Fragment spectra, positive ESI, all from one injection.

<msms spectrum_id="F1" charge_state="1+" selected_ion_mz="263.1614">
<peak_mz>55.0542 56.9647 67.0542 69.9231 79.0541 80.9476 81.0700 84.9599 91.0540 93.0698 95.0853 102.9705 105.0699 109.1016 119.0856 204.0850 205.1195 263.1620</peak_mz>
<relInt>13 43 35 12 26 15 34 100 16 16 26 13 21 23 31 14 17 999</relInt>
<assignment>"C4H7+" "" "C5H7+" "" "C6H7+" "" "C6H9+" "" "C7H7+" "C7H9+" "C7H11+" "" "C8H9+" "C8H13+" "C9H11+" "" "C11H18NaO2+ loss of C3H6O" "C14H24NaO3+ precursor"</assignment>
</msms>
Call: Tentative composition C14H24NaO3+. This ion alone may not settle the call. Confidence 0.85. Retention time: 7.7 min. Energy setting: 60.

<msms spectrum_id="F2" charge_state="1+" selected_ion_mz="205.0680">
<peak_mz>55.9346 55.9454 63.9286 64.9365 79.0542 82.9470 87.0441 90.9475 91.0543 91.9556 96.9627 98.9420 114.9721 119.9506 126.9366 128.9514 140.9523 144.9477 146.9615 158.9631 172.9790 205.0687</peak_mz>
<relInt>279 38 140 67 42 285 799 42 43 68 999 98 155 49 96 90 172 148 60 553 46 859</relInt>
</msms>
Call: Ion formula C6H14NaO6+; adduct and structure open. This ion alone may not settle the call. Much of the strong signal is not assigned to this ion. Retention time: 7.5 min. Energy setting: 60.

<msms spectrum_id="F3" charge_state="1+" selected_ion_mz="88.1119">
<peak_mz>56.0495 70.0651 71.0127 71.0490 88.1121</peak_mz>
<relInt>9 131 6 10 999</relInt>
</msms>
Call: Tentative composition C5H14N+. Retention time: 7.5 min. Energy setting: 60.

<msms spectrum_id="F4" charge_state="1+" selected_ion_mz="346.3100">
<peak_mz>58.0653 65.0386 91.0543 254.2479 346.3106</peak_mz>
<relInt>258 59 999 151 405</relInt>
<assignment>"C3H8N+" "C5H5+" "C7H7+" "C16H32NO+ loss of C7H8" "C23H40NO+ precursor"</assignment>
</msms>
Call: [M]+ of C23H40NO; a weak lead is CC(=O)CCCCCCCCCCCC[N+](C)(C)Cc1ccccc1 or something close to it. Class: Benzene and substituted derivatives. Confidence 0.62. Retention time: 7.9 min. Energy setting: 60.
Candidates for C23H40NO [M]+, with the chance of each: CC(=O)CCCCCCCCCCCC[N+](C)(C)Cc1ccccc1, p=0.62 | other, p=0.38

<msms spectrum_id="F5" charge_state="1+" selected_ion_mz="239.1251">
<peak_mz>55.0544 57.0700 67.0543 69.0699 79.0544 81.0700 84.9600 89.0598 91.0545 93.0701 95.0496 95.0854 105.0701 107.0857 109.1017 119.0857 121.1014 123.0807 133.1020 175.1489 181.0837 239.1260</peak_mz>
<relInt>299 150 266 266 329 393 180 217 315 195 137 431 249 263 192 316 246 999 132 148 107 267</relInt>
<assignment>"C4H7+" "C4H9+" "C5H7+" "C5H9+" "C6H7+" "C6H9+" "" "C4H9O2+" "C7H7+" "C7H9+" "C6H7O+" "C7H11+" "C8H9+" "C8H11+" "C8H13+" "C9H11+" "C9H13+" "C8H11O+" "C10H13+" "" "C8H14NaO3+ loss of C3H6O" "C11H20NaO4+ precursor"</assignment>
</msms>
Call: Likely formula C11H20O4 ([M+Na]+, ion C11H20NaO4+). Confidence 0.81. Retention time: 7.7 min. Energy setting: 60.
Candidates for C11H20O4 [M+Na]+, with the chance of each: Undecanedioic acid, O=C(O)CCCCCCCCCC(=O)O, p=0.11 | other, p=0.89

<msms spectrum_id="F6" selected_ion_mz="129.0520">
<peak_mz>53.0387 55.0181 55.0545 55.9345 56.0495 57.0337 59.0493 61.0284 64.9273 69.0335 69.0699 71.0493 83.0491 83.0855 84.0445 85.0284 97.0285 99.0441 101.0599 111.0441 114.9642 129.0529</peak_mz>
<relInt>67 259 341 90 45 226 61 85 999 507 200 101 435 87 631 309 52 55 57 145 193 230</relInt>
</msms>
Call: Likely formula C4H10O3 ([M+Na]+, ion C4H10NaO3+). The spectrum may be mixed. Retention time: 7.9 min. Energy setting: 60.

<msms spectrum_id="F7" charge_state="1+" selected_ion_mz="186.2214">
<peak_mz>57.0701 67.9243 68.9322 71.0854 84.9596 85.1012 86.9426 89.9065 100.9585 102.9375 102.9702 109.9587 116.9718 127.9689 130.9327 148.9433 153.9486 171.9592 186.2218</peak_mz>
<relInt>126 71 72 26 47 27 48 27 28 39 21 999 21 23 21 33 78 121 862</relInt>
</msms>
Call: Tentative composition C12H28N+. Much of the strong signal is not assigned to this ion. The spectrum may be mixed. Retention time: 7.8 min. Energy setting: 60.

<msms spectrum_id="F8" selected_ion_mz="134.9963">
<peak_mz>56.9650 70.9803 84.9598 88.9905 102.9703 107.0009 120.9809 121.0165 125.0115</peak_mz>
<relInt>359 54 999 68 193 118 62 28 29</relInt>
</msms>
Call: Probably not a sample metabolite as such: calcium adduct ion, CaC2H7O4+. Confidence 0.78. Retention time: 7.7 min. Energy setting: 60.

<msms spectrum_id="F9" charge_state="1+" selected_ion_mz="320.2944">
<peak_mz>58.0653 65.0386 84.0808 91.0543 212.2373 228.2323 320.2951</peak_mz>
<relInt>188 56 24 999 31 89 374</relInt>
<assignment>"C3H8N+" "C5H5+" "" "C7H7+" "" "C14H30NO+ loss of C7H8" "C21H38NO+ precursor"</assignment>
</msms>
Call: Likely formula C21H38NO ([M]+, ion C21H38NO+). Class: Benzene and substituted derivatives. Confidence 0.96. Retention time: 7.8 min. Energy setting: 60.
Candidates for C21H38NO [M]+, with the chance of each: benzyl-(2-hydroxydodecyl)-dimethylazanium, CCCCCCCCCCC(O)C[N+](C)(C)Cc1ccccc1, p=0.30 | benzyl-(11-hydroxydodecyl)-dimethylazanium, CC(O)CCCCCCCCCC[N+](C)(C)Cc1ccccc1, p=0.11 | benzyl-(12-hydroxydodecyl)-dimethylazanium, C[N+](C)(CCCCCCCCCCCCO)Cc1ccccc1, p=0.04 | benzyl-(7-hydroxydodecyl)-dimethylazanium, CCCCCC(O)CCCCCC[N+](C)(C)Cc1ccccc1, p=0.04 | other, p=0.51

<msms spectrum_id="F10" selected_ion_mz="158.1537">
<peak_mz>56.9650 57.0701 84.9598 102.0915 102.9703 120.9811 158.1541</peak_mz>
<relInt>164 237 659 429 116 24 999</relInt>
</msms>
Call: Tentative composition C9H20NO+. Retention time: 7.7 min. Energy setting: 60.

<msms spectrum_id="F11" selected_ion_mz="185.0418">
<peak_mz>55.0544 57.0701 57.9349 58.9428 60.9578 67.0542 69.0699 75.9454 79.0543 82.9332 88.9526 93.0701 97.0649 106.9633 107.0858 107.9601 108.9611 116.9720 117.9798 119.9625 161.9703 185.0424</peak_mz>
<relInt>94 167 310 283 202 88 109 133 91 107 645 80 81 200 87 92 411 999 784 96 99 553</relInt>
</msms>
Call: Tentative composition C6H10NaO5+. Much of the strong signal is not assigned to this ion. Retention time: 7.7 min. Energy setting: 60.

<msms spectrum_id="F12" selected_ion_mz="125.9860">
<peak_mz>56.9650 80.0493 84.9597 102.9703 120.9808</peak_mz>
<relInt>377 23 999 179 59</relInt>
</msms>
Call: Probably not a sample metabolite as such: calcium adduct ion, CaC3H4NO2+. Confidence 0.65. Retention time: 7.6 min. Energy setting: 60.

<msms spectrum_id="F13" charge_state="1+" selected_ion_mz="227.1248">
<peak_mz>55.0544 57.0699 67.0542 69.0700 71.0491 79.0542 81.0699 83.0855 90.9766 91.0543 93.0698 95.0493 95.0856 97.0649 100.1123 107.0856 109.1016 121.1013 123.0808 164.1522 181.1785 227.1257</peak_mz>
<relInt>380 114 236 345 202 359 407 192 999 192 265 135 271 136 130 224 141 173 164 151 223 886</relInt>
<assignment>"C4H7+" "C4H9+" "C5H7+" "C5H9+" "C4H7O+" "C6H7+" "C6H9+" "C6H11+" "" "C7H7+" "C7H9+" "C6H7O+" "C7H11+" "C6H9O+" "" "C8H11+" "C8H13+" "C9H13+" "C8H11O+" "" "" "C10H20NaO4+ precursor"</assignment>
</msms>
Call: Tentative composition C10H20NaO4+. The call may need more than this one scan. Confidence 0.77. The spectrum may be mixed. Retention time: 7.9 min. Energy setting: 60.

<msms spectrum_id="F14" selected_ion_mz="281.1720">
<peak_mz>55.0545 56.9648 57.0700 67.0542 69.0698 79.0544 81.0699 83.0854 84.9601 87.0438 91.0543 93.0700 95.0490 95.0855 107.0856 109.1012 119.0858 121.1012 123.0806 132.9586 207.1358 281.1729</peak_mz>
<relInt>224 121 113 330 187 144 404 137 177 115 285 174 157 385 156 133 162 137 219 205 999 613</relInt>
<assignment>"C4H7+" "" "C4H9+" "C5H7+" "C5H9+" "C6H7+" "C6H9+" "C6H11+" "" "C4H7O2+" "C7H7+" "C7H9+" "C6H7O+" "C7H11+" "C8H11+" "C8H13+" "C9H11+" "C9H13+" "C8H11O+" "" "C11H20NaO2+ loss of C3H6O2" "C14H26NaO4+ precursor"</assignment>
</msms>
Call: Likely formula C14H26O4 ([M+Na]+, ion C14H26NaO4+). A better scan would help confirm this. Confidence 0.78. Retention time: 7.6 min. Energy setting: 60.

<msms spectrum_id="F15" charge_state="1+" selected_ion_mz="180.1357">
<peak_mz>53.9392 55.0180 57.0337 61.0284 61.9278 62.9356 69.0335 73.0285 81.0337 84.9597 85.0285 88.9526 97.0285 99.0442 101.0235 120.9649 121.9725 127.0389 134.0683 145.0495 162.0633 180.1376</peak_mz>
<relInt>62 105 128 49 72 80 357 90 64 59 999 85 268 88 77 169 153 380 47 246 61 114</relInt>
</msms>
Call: Small ions: 57.0337 C3H5O+. Retention time: 7.7 min. Energy setting: 60.

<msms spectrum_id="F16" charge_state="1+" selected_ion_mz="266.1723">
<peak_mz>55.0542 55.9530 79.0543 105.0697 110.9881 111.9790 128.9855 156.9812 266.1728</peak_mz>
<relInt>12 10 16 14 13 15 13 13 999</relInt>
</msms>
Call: Ion formula C13H25NNaO3+; adduct and structure open. This ion alone may not settle the call. Retention time: 7.9 min. Energy setting: 60.

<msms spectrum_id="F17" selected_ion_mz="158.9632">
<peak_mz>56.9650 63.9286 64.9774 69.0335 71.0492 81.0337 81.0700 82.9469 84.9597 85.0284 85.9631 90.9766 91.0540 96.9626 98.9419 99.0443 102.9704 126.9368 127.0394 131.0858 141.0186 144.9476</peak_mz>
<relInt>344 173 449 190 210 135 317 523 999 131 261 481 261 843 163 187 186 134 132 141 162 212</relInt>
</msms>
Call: Mass differences fit CH4O to 126.9368, C2H4O2 to 98.9419. Retention time: 7.9 min. Energy setting: 60.

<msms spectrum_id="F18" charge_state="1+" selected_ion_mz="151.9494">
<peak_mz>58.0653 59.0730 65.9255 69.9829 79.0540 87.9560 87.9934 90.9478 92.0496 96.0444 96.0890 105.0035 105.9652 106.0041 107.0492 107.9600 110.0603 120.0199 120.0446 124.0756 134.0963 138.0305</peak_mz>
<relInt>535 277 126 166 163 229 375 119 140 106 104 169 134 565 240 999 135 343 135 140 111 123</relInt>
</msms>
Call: Mass differences fit CO2 to 107.9600. Retention time: 7.5 min. Energy setting: 60.

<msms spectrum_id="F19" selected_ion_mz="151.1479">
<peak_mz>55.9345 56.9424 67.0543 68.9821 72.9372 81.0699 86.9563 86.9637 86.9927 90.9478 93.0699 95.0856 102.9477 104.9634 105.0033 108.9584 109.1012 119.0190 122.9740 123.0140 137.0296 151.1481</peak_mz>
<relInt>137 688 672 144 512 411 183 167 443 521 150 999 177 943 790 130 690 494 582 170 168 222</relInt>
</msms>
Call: Tentative composition C11H19+. Much of the strong signal is not assigned to this ion. The spectrum may be mixed. Retention time: 7.7 min. Energy setting: 60.

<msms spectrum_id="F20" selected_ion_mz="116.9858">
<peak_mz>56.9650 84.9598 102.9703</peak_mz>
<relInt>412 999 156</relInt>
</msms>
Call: Likely inorganic or metal-containing ion. Confidence 0.80. Retention time: 7.7 min. Energy setting: 60.

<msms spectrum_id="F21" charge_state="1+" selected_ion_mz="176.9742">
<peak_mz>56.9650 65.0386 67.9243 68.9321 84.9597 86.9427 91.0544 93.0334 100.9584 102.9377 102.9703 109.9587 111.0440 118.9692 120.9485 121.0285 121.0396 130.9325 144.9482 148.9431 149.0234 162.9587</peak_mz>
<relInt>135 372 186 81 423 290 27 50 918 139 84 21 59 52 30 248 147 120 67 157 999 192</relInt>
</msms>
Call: Likely inorganic or metal-containing ion. Confidence 0.80. Retention time: 7.5 min. Energy setting: 60.

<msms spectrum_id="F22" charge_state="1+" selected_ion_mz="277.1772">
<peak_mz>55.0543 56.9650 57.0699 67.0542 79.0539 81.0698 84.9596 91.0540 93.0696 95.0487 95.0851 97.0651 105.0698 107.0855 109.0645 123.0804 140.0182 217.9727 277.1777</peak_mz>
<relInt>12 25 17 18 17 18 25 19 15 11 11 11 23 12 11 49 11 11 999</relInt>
<assignment>"C4H7+" "" "C4H9+" "C5H7+" "C6H7+" "C6H9+" "" "C7H7+" "C7H9+" "C6H7O+" "C7H11+" "C6H9O+" "C8H9+" "C8H11+" "C7H9O+" "C8H11O+" "" "" "C15H26NaO3+ precursor"</assignment>
</msms>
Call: Likely formula C15H26O3 ([M+Na]+, ion C15H26NaO3+). This ion alone may not settle the call. Confidence 0.87. Retention time: 7.8 min. Energy setting: 60.

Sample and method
Instrument: Thermo Q Exactive Orbitrap
Method: positive mode, data-dependent top5 MS2
Run type: pooled QC
This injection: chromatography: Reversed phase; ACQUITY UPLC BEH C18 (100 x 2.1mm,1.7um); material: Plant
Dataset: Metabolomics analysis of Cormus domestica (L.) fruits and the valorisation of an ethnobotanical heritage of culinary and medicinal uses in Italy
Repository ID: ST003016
